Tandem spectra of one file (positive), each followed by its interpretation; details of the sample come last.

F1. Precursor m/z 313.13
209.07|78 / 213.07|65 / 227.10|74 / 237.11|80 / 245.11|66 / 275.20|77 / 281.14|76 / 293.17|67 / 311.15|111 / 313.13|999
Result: Ion formula probably C19H18N2NaO+. This ion alone may not settle the call. RT = 3.0 min

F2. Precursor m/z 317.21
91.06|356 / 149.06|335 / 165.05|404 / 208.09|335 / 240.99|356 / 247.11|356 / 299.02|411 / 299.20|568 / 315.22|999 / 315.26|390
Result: Ion formula probably C20H29O3+. A better scan would help confirm this. RT = 4.6 min

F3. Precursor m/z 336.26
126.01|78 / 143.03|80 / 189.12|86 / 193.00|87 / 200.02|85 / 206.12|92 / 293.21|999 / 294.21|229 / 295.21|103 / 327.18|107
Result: Ion formula probably C20H34NO3+. A better scan would help confirm this. RT = 5.4 min

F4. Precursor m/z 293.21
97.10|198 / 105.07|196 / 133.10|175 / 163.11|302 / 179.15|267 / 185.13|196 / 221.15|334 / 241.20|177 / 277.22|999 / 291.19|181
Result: Ion formula probably C18H29O3+. A better scan would help confirm this. RT = 5.9 min

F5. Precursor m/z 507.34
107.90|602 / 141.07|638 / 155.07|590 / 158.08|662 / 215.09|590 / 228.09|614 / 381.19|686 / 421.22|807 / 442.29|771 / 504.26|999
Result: Ion formula probably C29H47O7+. A better scan would help confirm this. RT = 6.4 min

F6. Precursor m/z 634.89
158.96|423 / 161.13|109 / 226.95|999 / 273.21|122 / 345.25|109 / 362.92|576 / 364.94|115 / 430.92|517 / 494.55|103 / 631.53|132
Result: Likely inorganic or metal-containing ion. A better scan would help confirm this. RT = 10.8 min

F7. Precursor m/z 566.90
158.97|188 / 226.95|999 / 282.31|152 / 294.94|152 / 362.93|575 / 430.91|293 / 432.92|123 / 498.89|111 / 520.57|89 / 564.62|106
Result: Likely inorganic or metal-containing ion. A better scan would help confirm this. RT = 11.4 min

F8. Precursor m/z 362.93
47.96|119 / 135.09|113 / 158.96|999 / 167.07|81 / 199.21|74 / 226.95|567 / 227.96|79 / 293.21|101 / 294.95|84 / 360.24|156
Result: Likely inorganic or metal-containing ion. RT = 11.5 min

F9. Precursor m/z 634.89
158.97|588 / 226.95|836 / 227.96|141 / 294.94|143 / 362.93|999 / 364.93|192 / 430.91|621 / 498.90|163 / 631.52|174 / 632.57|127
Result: Likely inorganic or metal-containing ion. RT = 11.9 min

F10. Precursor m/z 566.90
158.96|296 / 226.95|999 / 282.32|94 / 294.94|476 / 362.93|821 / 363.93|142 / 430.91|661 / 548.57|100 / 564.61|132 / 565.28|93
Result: Likely inorganic or metal-containing ion. RT = 11.9 min

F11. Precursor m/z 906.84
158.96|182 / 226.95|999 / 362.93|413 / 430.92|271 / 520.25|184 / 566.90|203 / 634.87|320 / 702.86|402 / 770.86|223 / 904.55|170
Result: Ion formula probably C57H112NO6+. A better scan would help confirm this. RT = 12.1 min

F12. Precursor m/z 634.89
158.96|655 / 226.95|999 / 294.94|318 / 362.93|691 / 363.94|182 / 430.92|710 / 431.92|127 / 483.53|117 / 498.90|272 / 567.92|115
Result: Likely inorganic or metal-containing ion. RT = 12.4 min

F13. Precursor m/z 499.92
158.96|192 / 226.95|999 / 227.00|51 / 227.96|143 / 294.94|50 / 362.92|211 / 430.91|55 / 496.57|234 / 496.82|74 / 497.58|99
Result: Likely inorganic or metal-containing ion. RT = 12.5 min

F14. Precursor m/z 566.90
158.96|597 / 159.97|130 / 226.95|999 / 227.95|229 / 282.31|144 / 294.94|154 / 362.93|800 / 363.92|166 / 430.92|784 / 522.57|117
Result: Likely inorganic or metal-containing ion. RT = 12.5 min

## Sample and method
Organism or sample type: Cyanobacteria
Instrument: maXis
Preparation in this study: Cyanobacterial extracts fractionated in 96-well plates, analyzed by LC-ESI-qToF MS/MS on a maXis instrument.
Method: LC-ESI-qToF MS/MS, maXis
Study: Cyanobacteria
